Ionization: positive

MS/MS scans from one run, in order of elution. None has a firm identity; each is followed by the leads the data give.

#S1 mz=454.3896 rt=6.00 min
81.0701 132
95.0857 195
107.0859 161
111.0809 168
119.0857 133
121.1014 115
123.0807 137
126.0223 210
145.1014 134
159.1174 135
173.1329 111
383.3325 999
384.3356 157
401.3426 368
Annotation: Likely 5beta-cholestane-3alpha,7alpha,12alpha,26-tetrol, CC(CO)CCCC(C)C1CCC2C3C(O)CC4CC(O)CCC4(C)C3CC(O)C12C or a close isomer (C27H48O4, [M+NH4]+). Class: Steroids and steroid derivatives.
Candidates for C27H48O4 [M+NH4]+, with the chance of each: 5beta-cholestane-3alpha,7alpha,12alpha,26-tetrol, CC(CO)CCCC(C)C1CCC2C3C(O)CC4CC(O)CCC4(C)C3CC(O)C12C, p=0.41; 5beta-Cholestane-3alpha,7alpha,12alpha,23-tetrol, CC(C)CC(O)CC(C)C1CCC2C3C(O)CC4CC(O)CCC4(C)C3CC(O)C12C, p=0.05; Cholestane-3,7,12,25-tetrol, CC(CCCC(C)(C)O)C1CCC2C3C(O)CC4CC(O)CCC4(C)C3CC(O)C12C, p=0.04; 5alpha-Cholestane-3alpha,7alpha,16alpha,26-tetrol, CC(CO)CCCC(C)C1C(O)CC2C3C(O)CC4CC(O)CCC4(C)C3CCC21C, p=0.04; 5beta-cholestane-3alpha,7alpha,12alpha,24-tetrol, CC(C)C(O)CCC(C)C1CCC2C3C(O)CC4CC(O)CCC4(C)C3CC(O)C12C, p=0.03; none of these, p=0.43
Annotated peaks: 81.0701: C6H9+; 95.0857: C7H11+; 107.0859: C8H11+; 111.0809: C7H11O+; 119.0857: C9H11+; 121.1014: C9H13+; 123.0807: C8H11O+; 145.1014: C11H13+; 159.1174: C12H15+; 173.1329: C13H17+; 383.3325: C27H43O+ (H9NO3 lost); 401.3426: C27H45O2+ (2 H2O + NH3 lost)

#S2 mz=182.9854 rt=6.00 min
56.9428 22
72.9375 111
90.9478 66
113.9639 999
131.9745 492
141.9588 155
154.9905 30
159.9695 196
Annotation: Reads as inorganic or metal-containing ion.

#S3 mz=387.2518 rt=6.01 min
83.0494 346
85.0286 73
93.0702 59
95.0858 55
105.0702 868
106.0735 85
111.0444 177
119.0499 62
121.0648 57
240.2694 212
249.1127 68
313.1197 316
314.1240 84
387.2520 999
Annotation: Ion formula probably C22H36NaO4+. A better scan would help confirm this.
Candidates for C22H36O4 [M+Na]+, with the chance of each: CC=C(C)CC(C)C(O)C(C)C(=O)C(C)C=C(C)C=CCC(C)C(=O)O, p=0.11; none of these, p=0.89
Annotated peaks: 83.0494: C5H7O+; 85.0286: C4H5O2+; 93.0702: C7H9+; 95.0858: C7H11+; 105.0702: C8H9+; 111.0444: C6H7O2+; 119.0499: C8H7O+; 121.0648: C8H9O+; 387.2520: C22H36NaO4+ (precursor)

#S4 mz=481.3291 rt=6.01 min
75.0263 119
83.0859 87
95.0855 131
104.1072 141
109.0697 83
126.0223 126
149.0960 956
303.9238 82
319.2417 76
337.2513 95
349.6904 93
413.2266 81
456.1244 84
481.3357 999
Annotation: By mass alone: 104.1072 C5H14NO+, 95.0855 C7H11+, 83.0859 C6H11+. Formula: undetermined. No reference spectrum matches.

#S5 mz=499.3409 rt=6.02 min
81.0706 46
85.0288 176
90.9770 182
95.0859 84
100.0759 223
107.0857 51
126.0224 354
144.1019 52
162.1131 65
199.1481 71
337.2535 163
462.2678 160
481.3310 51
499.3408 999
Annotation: Mass differences fit H2O to 481.3310. By mass alone: 162.1131 C7H16NO3+, 144.1019 C7H14NO2+, 107.0857 C8H11+, 100.0759 C5H10NO+, 95.0859 C7H11+, 85.0288 C4H5O2+, 81.0706 C6H9+. Formula: undetermined. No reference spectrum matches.

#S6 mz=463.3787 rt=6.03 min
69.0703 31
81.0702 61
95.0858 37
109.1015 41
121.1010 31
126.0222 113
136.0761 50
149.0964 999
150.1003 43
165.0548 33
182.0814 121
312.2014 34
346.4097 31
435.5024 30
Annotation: Formula candidates: C29H51O4+, score 0.58. If right, neutral C29H50O4, [M+H]+. Under C29H51O4+: assigned ions: 149.0964 C10H13O+, 109.1015 C8H13+, 81.0702 C6H9+. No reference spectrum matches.

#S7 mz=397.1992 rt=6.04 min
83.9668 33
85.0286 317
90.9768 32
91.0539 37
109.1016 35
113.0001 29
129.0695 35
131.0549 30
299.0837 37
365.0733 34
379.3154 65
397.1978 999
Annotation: Ion formula probably C22H30NaO5+.
Annotated peaks: 85.0286: C4H5O2+; 91.0539: C7H7+; 109.1016: C8H13+; 129.0695: C10H9+; 397.1978: C22H30NaO5+ (precursor)

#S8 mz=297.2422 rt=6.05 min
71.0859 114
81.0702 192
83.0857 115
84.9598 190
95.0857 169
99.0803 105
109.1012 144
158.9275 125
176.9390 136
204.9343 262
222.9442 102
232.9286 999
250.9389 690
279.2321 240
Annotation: Ion formula C18H33O3+; adduct and structure open. Some main peaks are unassigned, so the spectrum may be mixed.

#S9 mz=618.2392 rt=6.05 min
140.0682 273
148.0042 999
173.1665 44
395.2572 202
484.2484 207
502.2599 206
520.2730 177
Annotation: Tentatively 3-Sulfocholyltaurine, CC(CCC(=O)NCCS(=O)(=O)O)C1CCC2C3C(O)CC4CC(OS(=O)(=O)O)CCC4(C)C3CC(O)C12C or a related isomer (C26H45NO10S2, [M+Na]+). Class: Steroids and steroid derivatives.
Candidates for C26H45NO10S2 [M+Na]+, with the chance of each: 3-Sulfocholyltaurine, CC(CCC(=O)NCCS(=O)(=O)O)C1CCC2C3C(O)CC4CC(OS(=O)(=O)O)CCC4(C)C3CC(O)C12C, p=0.14; CC(CCC(=O)NCCS(=O)(=O)O)C1CCC2C3C(OS(=O)(=O)O)CC4CC(O)CCC4(C)C3CC(O)C12C, p=0.09; CC(CCC(=O)NCCS(=O)(=O)O)C1CCC2C3C(OS(=O)(=O)O)C(O)C4CC(O)CCC4(C)C3CCC12C, p=0.07; none of these, p=0.70
Annotated peaks: 140.0682: C5H11NNaO2+; 148.0042: C2H7NNaO3S+; 520.2730: C26H43NNaO6S+ (H2O4S lost)

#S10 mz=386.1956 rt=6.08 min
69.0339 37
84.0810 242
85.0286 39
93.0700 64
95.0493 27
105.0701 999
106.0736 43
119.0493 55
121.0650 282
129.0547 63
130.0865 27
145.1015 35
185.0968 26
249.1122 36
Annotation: Ion formula probably C22H28NO5+.
Annotated peaks: 93.0700: C7H9+; 105.0701: C8H9+; 119.0493: C8H7O+; 121.0650: C8H9O+; 129.0547: C6H9O3+

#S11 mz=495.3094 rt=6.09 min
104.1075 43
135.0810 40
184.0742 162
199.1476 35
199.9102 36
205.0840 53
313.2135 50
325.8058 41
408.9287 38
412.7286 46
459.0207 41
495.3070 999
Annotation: By mass alone: 135.0810 C9H11O+, 104.1075 C5H14NO+. Formula: undetermined. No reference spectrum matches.

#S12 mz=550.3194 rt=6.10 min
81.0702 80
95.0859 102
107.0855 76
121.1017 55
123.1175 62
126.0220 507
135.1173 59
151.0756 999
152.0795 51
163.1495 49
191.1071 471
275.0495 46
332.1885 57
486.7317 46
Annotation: Likely formula C30H47NO6S ([M+H]+, ion C30H48NO6S+). Class: Prenol lipids.
Annotated peaks: 81.0702: C6H9+; 95.0859: C7H11+; 107.0855: C8H11+; 121.1017: C9H13+; 123.1175: C9H15+; 126.0220: C2H8NO3S+; 135.1173: C10H15+; 151.0756: C9H11O2+; 191.1071: C12H15O2+; 332.1885: C16H30NO4S+

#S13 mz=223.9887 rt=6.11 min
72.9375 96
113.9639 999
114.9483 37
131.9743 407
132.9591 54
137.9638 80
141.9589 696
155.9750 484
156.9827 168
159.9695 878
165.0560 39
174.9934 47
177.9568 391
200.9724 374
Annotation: Reads as inorganic or metal-containing ion.

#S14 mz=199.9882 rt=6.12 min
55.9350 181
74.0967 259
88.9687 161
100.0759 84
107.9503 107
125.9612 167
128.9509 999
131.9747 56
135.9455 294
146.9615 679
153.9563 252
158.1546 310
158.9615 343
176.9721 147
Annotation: Reads as inorganic or metal-containing ion.

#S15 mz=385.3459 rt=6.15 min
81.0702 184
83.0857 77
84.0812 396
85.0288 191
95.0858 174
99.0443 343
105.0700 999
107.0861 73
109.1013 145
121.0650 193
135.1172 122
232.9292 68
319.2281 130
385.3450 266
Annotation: By mass alone: 135.1172 C10H15+, 121.0650 C8H9O+, 109.1013 C8H13+, 107.0861 C8H11+, 105.0700 C8H9+, 99.0443 C5H7O2+, 95.0858 C7H11+, 85.0288 C4H5O2+, 84.0812 C5H10N+, 83.0857 C6H11+, 81.0702 C6H9+. Formula: undetermined. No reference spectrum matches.

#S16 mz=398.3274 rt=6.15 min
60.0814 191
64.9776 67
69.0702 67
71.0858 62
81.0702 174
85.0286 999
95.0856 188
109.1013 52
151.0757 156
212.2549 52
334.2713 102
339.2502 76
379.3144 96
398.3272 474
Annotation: Ion formula probably C23H44NO4+.
Annotated peaks: 60.0814: C3H10N+; 69.0702: C5H9+; 71.0858: C5H11+; 81.0702: C6H9+; 85.0286: C4H5O2+; 95.0856: C7H11+; 109.1013: C8H13+; 151.0757: C9H11O2+; 398.3272: C23H44NO4+ (precursor)

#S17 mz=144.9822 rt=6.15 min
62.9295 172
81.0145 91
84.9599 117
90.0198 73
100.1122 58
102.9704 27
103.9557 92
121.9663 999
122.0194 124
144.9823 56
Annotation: Reads as inorganic or metal-containing ion.

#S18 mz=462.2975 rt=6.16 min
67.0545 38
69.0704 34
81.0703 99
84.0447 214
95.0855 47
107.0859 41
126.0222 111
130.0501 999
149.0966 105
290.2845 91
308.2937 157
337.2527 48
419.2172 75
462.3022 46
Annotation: Probably LPE O-18:3, C23H44NO6P, as [M+H]+. A better scan would help confirm this.
Annotated peaks: 81.0703: C6H9+; 84.0447: C4H6NO+; 95.0855: C7H11+; 107.0859: C8H11+; 130.0501: C5H8NO3+; 149.0966: C10H13O+; 290.2845: C20H36N+ (C3H9O6P lost); 308.2937: C20H38NO+ (C3H7O5P lost); 462.3022: C23H45NO6P+ (precursor)

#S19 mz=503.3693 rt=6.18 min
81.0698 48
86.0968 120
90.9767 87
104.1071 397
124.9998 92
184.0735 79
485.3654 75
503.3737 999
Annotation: By mass alone: 104.1071 C5H14NO+, 86.0968 C5H12N+, 81.0698 C6H9+. Formula: undetermined. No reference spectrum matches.

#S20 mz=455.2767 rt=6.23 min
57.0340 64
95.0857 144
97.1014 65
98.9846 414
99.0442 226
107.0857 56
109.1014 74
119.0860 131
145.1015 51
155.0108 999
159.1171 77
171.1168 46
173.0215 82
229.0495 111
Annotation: A weak lead: LPG O-15:1, C21H43O8P, [M+H]+.
Annotated peaks: 57.0340: C3H5O+; 95.0857: C7H11+; 97.1014: C7H13+; 98.9846: H4O4P+; 99.0442: C5H7O2+; 107.0857: C8H11+; 109.1014: C8H13+; 119.0860: C9H11+; 145.1015: C11H13+; 155.0108: C3H8O5P+; 159.1171: C12H15+; 171.1168: C13H15+; 173.0215: C3H10O6P+

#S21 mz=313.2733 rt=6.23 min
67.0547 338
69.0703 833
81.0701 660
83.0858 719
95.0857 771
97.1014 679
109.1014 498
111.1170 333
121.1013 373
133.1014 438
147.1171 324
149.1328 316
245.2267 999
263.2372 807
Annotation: Probably FA 18:1;O methyl ester, C19H36O3, as [M+H]+.
Annotated peaks: 67.0547: C5H7+; 69.0703: C5H9+; 81.0701: C6H9+; 83.0858: C6H11+; 95.0857: C7H11+; 97.1014: C7H13+; 109.1014: C8H13+; 111.1170: C8H15+; 121.1013: C9H13+ (C10H24O3 lost); 133.1014: C10H13+ (C9H24O3 lost); 147.1171: C11H15+ (C8H22O3 lost); 149.1328: C11H17+ (C8H20O3 lost); 245.2267: C18H29+ (CH8O3 lost); 263.2372: C18H31O+ (CH6O2 lost)

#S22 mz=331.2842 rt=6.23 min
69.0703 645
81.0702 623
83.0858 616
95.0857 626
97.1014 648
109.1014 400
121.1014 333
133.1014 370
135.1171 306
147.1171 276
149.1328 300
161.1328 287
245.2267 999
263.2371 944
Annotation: Tentatively methyl 10,18-dihydroxyoctadecanoate, COC(=O)CCCCCCCCC(O)CCCCCCCCO or a related isomer (C19H38O4, [M+H]+). Class: Fatty Acyls.
Candidates for C19H38O4 [M+H]+, with the chance of each: methyl 9,18-dihydroxyoctadecanoate, COC(=O)CCCCCCCC(O)CCCCCCCCCO, p=0.18; methyl 10,18-dihydroxyoctadecanoate, COC(=O)CCCCCCCCC(O)CCCCCCCCO, p=0.16; methyl 9,10-dihydroxyoctadecanoate, CCCCCCCCC(O)C(O)CCCCCCCC(=O)OC, p=0.04; none of these, p=0.62
Annotated peaks: 69.0703: C5H9+; 81.0702: C6H9+; 83.0858: C6H11+; 95.0857: C7H11+; 97.1014: C7H13+; 109.1014: C8H13+; 121.1014: C9H13+; 133.1014: C10H13+ (C9H26O4 lost); 135.1171: C10H15+ (C9H24O4 lost); 147.1171: C11H15+ (C8H24O4 lost); 149.1328: C11H17+ (C8H22O4 lost); 161.1328: C12H17+ (C7H22O4 lost); 245.2267: C18H29+ (CH10O4 lost); 263.2371: C18H31O+ (CH8O3 lost)

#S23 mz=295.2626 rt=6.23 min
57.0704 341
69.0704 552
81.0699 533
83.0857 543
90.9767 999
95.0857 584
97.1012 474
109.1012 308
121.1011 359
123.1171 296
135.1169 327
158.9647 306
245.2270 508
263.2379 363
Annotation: Ion formula C19H35O2+; adduct and structure open. Class: Fatty Acyls.
Annotated peaks: 57.0704: C4H9+; 69.0704: C5H9+; 81.0699: C6H9+; 83.0857: C6H11+; 95.0857: C7H11+; 97.1012: C7H13+ (C12H22O2 lost); 109.1012: C8H13+ (C11H22O2 lost); 121.1011: C9H13+ (C10H22O2 lost); 123.1171: C9H15+ (C10H20O2 lost); 135.1169: C10H15+ (C9H20O2 lost); 245.2270: C18H29+ (CH6O2 lost); 263.2379: C18H31O+ (CH4O lost)

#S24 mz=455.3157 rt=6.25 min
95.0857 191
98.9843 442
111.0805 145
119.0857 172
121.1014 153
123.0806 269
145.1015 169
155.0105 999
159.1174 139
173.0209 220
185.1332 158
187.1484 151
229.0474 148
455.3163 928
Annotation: Likely formula C29H42O4 ([M+H]+, ion C29H43O4+). A better scan would help confirm this.
Annotated peaks: 95.0857: C7H11+; 111.0805: C7H11O+; 119.0857: C9H11+; 121.1014: C9H13+; 123.0806: C8H11O+; 145.1015: C11H13+; 159.1174: C12H15+; 185.1332: C14H17+; 187.1484: C14H19+; 455.3163: C29H43O4+ (precursor)

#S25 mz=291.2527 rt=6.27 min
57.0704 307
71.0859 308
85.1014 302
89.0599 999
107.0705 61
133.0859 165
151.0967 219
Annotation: Tentatively 2-[2-(2-decoxyethoxy)ethoxy]ethanol, CCCCCCCCCCOCCOCCOCCO or a related isomer (C16H34O4, [M+H]+). Class: Organooxygen compounds.
Candidates for C16H34O4 [M+H]+, with the chance of each: 2-[2-(2-decoxyethoxy)ethoxy]ethanol, CCCCCCCCCCOCCOCCOCCO, p=0.54; 2-[2-(2-decan-2-yloxyethoxy)ethoxy]ethanol, CCCCCCCCC(C)OCCOCCOCCO, p=0.04; none of these, p=0.42
Annotated peaks: 57.0704: C4H9+; 71.0859: C5H11+; 85.1014: C6H13+; 107.0705: C4H11O3+ (C12H24O lost); 151.0967: C6H15O4+ (C10H20 lost)

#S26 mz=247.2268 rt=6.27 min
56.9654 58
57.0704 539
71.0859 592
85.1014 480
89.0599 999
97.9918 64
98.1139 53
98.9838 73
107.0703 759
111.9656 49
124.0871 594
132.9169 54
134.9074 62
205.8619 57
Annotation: Tentatively 2-(2-decoxyethoxy)ethanol, CCCCCCCCCCOCCOCCO or a related isomer (C14H30O3, [M+H]+). Class: Organooxygen compounds.
Candidates for C14H30O3 [M+H]+, with the chance of each: 2-(2-decoxyethoxy)ethanol, CCCCCCCCCCOCCOCCO, p=0.55; 2-[2-(8-methylnonoxy)ethoxy]ethanol, CC(C)CCCCCCCOCCOCCO, p=0.07; 2-[2-(7-methylnonoxy)ethoxy]ethanol, CCC(C)CCCCCCOCCOCCO, p=0.06; none of these, p=0.32
Annotated peaks: 57.0704: C4H9+ (C10H22O3 lost); 71.0859: C5H11+ (C9H20O3 lost); 85.1014: C6H13+ (C8H18O3 lost); 107.0703: C4H11O3+ (C10H20 lost)

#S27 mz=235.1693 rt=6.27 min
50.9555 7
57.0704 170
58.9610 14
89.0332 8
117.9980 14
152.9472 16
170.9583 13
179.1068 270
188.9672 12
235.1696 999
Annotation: [M+H]+ of C15H22O2; best candidate, uncertain: 3,5-Ditert-butyl-4-hydroxybenzaldehyde, CC(C)(C)c1cc(C=O)cc(C(C)(C)C)c1O.
Candidates for C15H22O2 [M+H]+, with the chance of each: 3,5-Ditert-butyl-4-hydroxybenzaldehyde, CC(C)(C)c1cc(C=O)cc(C(C)(C)C)c1O, p=0.69; 3,5-Di-tert-butylsalicylaldehyde, CC(C)(C)c1cc(C=O)c(O)c(C(C)(C)C)c1, p=0.19; 3,5-Di-tert-butylbenzoic acid, CC(C)(C)c1cc(C(=O)O)cc(C(C)(C)C)c1, p=0.03; none of these, p=0.09
Annotated peaks: 57.0704: C4H9+ (C11H14O2 lost); 179.1068: C11H15O2+ (C4H8 lost); 235.1696: C15H23O2+ (precursor)

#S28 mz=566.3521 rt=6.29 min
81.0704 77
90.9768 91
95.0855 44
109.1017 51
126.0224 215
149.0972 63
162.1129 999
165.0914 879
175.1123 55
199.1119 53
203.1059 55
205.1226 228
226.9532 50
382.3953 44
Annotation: Ion formula probably C31H52NO6S+. A better scan would help confirm this.
Annotated peaks: 81.0704: C6H9+; 95.0855: C7H11+; 109.1017: C8H13+; 126.0224: C2H8NO3S+; 149.0972: C10H13O+; 162.1129: C7H16NO3+; 165.0914: C10H13O2+; 175.1123: C12H15O+; 199.1119: C14H15O+; 203.1059: C13H15O2+; 205.1226: C13H17O2+

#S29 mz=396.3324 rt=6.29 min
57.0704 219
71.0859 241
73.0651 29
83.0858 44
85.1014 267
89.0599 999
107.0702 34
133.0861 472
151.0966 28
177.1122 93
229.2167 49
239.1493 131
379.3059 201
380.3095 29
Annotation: Tentatively 2-[2-[2-[2-(2-decoxyethoxy)ethoxy]ethoxy]ethoxy]ethanol, CCCCCCCCCCOCCOCCOCCOCCOCCO or a related isomer (C20H42O6, [M+NH4]+). Class: Organooxygen compounds.
Candidates for C20H42O6 [M+NH4]+, with the chance of each: 2-[2-[2-[2-(2-decoxyethoxy)ethoxy]ethoxy]ethoxy]ethanol, CCCCCCCCCCOCCOCCOCCOCCOCCO, p=0.53; CCCCC(C)CCCCOCCOCCOCCOCCOCCO, p=0.06; CCCCCCC(C)CCOCCOCCOCCOCCOCCO, p=0.05; CC(C)CCCCCCCOCCOCCOCCOCCOCCO, p=0.04; CCCCCC(C)CCCOCCOCCOCCOCCOCCO, p=0.04; none of these, p=0.28
Annotated peaks: 57.0704: C4H9+; 71.0859: C5H11+; 83.0858: C6H11+; 85.1014: C6H13+; 89.0599: C4H9O2+; 133.0861: C6H13O3+; 177.1122: C8H17O4+; 239.1493: C10H23O6+ (C10H23N lost); 379.3059: C20H43O6+ (NH3 lost)
